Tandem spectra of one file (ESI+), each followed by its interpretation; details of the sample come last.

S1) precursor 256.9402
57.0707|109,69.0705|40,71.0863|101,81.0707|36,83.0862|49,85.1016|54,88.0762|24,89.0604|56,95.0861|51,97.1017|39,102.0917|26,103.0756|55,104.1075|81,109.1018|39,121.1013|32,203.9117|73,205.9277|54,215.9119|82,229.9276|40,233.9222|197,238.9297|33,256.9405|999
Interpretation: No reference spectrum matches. No formula scored well. Mass differences fit H2O to 238.9297. tR 1.2 min.

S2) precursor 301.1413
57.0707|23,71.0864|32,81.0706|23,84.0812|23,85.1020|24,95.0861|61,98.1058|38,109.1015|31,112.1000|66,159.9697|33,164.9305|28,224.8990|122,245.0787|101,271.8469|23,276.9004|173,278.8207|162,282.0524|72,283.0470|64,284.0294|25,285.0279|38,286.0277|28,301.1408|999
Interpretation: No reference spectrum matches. No formula scored well. Mass differences fit C4H8 to 245.0787. Small ions: 109.1015 C8H13+, 95.0861 C7H11+, 85.1020 C6H13+, 84.0812 C5H10N+, 81.0706 C6H9+, 71.0864 C5H11+, 57.0707 C4H9+. tR 1.2 min.

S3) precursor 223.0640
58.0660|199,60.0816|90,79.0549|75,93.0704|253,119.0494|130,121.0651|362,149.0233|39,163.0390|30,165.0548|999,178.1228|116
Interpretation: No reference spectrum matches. No formula scored well. Small ions: 121.0651 C8H9O+, 93.0704 C7H9+, 79.0549 C6H7+, 58.0660 C3H8N+. tR 1.3 min.

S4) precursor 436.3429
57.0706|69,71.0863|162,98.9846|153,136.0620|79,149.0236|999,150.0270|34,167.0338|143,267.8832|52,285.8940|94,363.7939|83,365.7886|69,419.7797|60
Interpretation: Ion C26H46NO4+, likely [M+NH4]+ of C26H42O4; structure open. Estimated probability 0.87. tR 1.3 min.
Peaks: 167.0338 C8H7O4+; 149.0236 C8H5O3+; 71.0863 C5H11+; 57.0706 C4H9+
Possible structures for C26H42O4 [M+NH4]+ (probability): Dinonyl phthalate, CCCCCCCCCOC(=O)c1ccccc1C(=O)OCCCCCCCCC 11%; Octyl decyl phthalate, CCCCCCCCCCOC(=O)c1ccccc1C(=O)OCCCCCCCC 5%; 1-O-heptyl 2-O-undecyl benzene-1,2-dicarboxylate, CCCCCCCCCCCOC(=O)c1ccccc1C(=O)OCCCCCCC 4%; bis(2-ethylheptyl) benzene-1,2-dicarboxylate, CCCCCC(CC)COC(=O)c1ccccc1C(=O)OCC(CC)CCCCC 3%; other 77%

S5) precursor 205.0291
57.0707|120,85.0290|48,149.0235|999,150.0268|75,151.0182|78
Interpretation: Reads as calcium adduct ion (CaC8H9N2O2+). Estimated probability 0.50. tR 1.3 min.

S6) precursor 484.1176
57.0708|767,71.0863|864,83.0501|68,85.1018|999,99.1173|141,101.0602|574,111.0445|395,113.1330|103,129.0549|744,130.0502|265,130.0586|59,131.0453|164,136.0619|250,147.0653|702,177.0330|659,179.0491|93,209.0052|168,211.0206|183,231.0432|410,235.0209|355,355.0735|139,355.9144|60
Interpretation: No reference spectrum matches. No formula scored well. Small ions: 136.0619 C5H6N5+, 130.0502 C5H8NO3+, 129.0549 C6H9O3+, 113.1330 C8H17+, 111.0445 C6H7O2+, 101.0602 C5H9O2+, 99.1173 C7H15+, 85.1018 C6H13+, 83.0501 C5H7O+, 71.0863 C5H11+. Possible markers: 136.0619 (protonated adenine). tR 1.3 min.

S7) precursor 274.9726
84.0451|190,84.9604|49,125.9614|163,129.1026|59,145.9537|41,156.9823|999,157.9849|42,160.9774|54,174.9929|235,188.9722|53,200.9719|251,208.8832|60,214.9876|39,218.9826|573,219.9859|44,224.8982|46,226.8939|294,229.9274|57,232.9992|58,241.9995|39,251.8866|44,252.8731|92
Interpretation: Likely inorganic or metal-containing ion. Estimated probability 0.80. tR 1.3 min.

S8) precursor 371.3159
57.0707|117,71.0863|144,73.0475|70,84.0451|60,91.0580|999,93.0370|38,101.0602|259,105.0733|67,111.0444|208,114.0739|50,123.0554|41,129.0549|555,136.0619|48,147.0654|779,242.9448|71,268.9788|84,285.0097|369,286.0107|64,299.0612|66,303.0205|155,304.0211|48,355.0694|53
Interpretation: Ion formula C22H43O4+; adduct and structure open. Class: Fatty Acyls. Estimated probability 1.00. tR 1.3 min.
Peaks: 147.0654 C6H11O4+; 129.0549 C6H9O3+; 111.0444 C6H7O2+; 101.0602 C5H9O2+; 71.0863 C5H11+; 57.0707 C4H9+

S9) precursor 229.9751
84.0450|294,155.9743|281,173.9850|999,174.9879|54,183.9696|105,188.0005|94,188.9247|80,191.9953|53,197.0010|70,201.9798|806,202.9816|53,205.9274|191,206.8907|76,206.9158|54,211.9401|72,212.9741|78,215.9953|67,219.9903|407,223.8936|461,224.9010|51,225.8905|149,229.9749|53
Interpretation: Likely inorganic or metal-containing ion. Estimated probability 0.80. tR 1.3 min.

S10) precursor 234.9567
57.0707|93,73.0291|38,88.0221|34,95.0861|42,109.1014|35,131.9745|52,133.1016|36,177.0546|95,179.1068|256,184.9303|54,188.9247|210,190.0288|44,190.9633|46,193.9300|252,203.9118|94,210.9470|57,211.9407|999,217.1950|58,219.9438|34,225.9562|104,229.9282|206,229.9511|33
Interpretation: Likely inorganic or metal-containing ion. Estimated probability 0.80. tR 1.4 min.

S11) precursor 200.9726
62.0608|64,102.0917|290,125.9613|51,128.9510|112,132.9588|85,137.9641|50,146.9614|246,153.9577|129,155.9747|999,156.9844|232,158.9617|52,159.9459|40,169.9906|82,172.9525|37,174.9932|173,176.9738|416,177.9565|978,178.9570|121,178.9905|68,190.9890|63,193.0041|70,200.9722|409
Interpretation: Likely inorganic or metal-containing ion. Estimated probability 0.80. tR 1.4 min.

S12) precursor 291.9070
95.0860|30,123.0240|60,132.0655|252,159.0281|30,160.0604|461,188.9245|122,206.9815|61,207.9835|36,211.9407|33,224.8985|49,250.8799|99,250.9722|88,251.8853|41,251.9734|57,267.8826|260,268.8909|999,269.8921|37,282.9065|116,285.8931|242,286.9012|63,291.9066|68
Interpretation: Likely inorganic or metal-containing ion. Estimated probability 0.80. tR 1.4 min.

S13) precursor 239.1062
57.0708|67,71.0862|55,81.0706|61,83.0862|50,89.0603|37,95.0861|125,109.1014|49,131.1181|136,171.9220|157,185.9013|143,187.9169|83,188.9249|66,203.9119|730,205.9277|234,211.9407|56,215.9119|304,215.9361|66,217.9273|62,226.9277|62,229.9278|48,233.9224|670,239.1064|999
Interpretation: Tentative composition C8H19N2O4S+. Some main peaks are unassigned, so the spectrum may be mixed. tR 1.4 min.

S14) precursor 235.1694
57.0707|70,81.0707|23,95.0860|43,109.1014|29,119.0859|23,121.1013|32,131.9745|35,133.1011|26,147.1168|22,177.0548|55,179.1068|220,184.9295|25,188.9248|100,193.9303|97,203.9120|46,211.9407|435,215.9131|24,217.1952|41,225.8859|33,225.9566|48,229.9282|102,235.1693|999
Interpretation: Ion C15H23O2+, likely [M+H]+ of C15H22O2; structure open. tR 1.5 min.

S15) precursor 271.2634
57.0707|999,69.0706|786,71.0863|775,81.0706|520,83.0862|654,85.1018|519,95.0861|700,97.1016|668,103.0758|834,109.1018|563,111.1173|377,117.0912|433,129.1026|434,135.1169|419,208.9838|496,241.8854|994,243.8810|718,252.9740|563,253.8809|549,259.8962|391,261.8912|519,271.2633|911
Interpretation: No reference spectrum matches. No formula scored well. Small ions: 117.0912 C6H13O2+, 111.1173 C8H15+, 103.0758 C5H11O2+, 97.1016 C7H13+, 85.1018 C6H13+, 83.0862 C6H11+, 71.0863 C5H11+, 69.0706 C5H9+, 57.0707 C4H9+. tR 1.5 min.

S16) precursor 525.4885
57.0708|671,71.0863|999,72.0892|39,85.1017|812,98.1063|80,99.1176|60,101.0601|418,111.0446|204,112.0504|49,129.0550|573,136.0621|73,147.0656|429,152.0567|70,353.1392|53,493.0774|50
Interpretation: Tentative composition C33H65O4+. Estimated probability 0.79. tR 1.5 min.
Peaks: 147.0656 C6H11O4+; 129.0550 C6H9O3+; 111.0446 C6H7O2+; 101.0601 C5H9O2+; 99.1176 C7H15+; 85.1017 C6H13+; 71.0863 C5H11+; 57.0708 C4H9+

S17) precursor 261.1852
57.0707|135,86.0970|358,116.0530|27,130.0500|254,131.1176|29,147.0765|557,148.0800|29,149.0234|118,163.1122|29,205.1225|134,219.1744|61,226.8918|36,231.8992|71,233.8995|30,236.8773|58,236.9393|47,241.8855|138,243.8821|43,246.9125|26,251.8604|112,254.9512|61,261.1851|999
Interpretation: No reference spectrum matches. No formula scored well. Mass differences fit C2H2O to 219.1744, C4H8 to 205.1225. Small ions: 163.1122 C11H15O+, 86.0970 C5H12N+, 57.0707 C4H9+. Possible markers: 86.0970 (leucine or isoleucine immonium). tR 1.5 min.

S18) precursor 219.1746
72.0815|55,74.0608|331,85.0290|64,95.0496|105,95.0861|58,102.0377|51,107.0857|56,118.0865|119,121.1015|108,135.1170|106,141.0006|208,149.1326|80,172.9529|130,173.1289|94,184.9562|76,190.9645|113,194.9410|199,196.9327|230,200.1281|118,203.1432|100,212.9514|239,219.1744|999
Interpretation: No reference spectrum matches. No formula scored well. Small ions: 149.1326 C11H17+, 135.1170 C10H15+, 121.1015 C9H13+, 107.0857 C8H11+, 95.0861 C7H11+, 95.0496 C6H7O+. tR 1.5 min.

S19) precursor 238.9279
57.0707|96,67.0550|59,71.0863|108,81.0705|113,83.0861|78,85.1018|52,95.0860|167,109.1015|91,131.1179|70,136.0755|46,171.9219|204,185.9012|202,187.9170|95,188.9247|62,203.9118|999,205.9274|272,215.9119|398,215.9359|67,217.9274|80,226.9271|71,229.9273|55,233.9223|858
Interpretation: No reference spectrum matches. No formula scored well. tR 1.5 min.

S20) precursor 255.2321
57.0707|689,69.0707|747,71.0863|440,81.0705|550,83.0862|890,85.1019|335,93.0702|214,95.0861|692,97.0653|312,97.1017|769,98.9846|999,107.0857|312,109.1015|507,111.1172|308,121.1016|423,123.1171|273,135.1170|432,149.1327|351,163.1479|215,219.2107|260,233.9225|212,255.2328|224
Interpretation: Ion formula C16H31O2+; adduct and structure open. Possibly formed in the source. Estimated probability 1.00. tR 1.5 min.
Peaks: 255.2328 C16H31O2+ (precursor); 219.2107 C16H27+ loss of 2 H2O; 135.1170 C10H15+; 123.1171 C9H15+; 121.1016 C9H13+; 111.1172 C8H15+; 109.1015 C8H13+; 107.0857 C8H11+; 97.1017 C7H13+; 97.0653 C6H9O+; 95.0861 C7H11+; 93.0702 C7H9+; 85.1019 C6H13+; 83.0862 C6H11+; 81.0705 C6H9+; 71.0863 C5H11+; 69.0707 C5H9+; 57.0707 C4H9+

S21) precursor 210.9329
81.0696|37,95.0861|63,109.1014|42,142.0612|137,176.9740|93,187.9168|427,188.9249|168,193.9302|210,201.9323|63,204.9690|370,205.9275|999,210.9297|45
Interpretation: Likely inorganic or metal-containing ion. Estimated probability 0.80. tR 1.5 min.

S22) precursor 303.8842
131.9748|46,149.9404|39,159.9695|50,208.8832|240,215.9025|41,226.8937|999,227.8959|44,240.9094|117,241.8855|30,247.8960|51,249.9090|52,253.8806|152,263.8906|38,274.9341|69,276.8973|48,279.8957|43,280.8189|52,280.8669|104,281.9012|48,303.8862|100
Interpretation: Likely inorganic or metal-containing ion. Estimated probability 0.80. tR 1.5 min.

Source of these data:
Species: Mus musculus
Instrument: Q Exactive Plus
Sample metadata: material: cells; treatment: acetamiprid; strain: Neuro-2a
Study: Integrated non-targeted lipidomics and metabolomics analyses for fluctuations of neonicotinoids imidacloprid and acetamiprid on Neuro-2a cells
